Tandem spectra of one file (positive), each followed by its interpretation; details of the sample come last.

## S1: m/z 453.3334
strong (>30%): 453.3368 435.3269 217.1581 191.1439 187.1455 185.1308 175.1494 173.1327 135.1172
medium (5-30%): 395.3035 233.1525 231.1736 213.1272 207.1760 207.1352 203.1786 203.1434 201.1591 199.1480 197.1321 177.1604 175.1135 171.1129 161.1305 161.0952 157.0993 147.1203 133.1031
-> The ion is C30H45O3+. This scan alone may not settle the call. Retention 399 s.

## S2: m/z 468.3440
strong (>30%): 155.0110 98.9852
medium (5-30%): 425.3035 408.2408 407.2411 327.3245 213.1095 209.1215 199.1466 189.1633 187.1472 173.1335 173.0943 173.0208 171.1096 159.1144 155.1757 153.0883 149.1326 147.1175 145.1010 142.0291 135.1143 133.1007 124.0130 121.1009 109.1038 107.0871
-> Ion formula probably C23H51NO6P+. Retention 399 s.

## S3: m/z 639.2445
strong (>30%): 639.2452 [precursor]
medium (5-30%): 637.3141 623.2557 622.2480 621.2341 [C35H33N4O7+ (loss of H2O)] 608.2699 604.2453 589.2081 [C34H29N4O6+ (loss of CH6O2)] 580.2305 579.2288 571.1949 563.2282 [C33H31N4O5+ (loss of C2H4O3)] 562.2153 [C30H32N3O8+ (loss of C5H3N)] 561.2108 [C33H29N4O5+ (loss of C2H6O3)] 545.2242 535.2294 515.2059 505.2240 453.3297
weak (<5%): 590.2123 581.2219 565.2369 564.2298 537.2690 533.2326 [C33H31N3O4+•] 521.2109 489.2260 255.2097 [C19H27+]
-> Likely formula C35H34N4O8 ([M+H]+, ion C35H35N4O8+). Likely class: Tetrapyrroles and derivatives. Confidence 0.88. Retention 399 s.

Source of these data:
Organism or sample type: Atta texana
Mass spectrometer: maXis
Setting: trash location TT
Extract: dichloromethane-methanol (2:1)
Material: ant trash material
Method: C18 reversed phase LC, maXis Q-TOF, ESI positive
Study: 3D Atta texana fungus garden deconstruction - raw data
Keywords: Atta texana, Fungus-growing Atta texana
MassIVE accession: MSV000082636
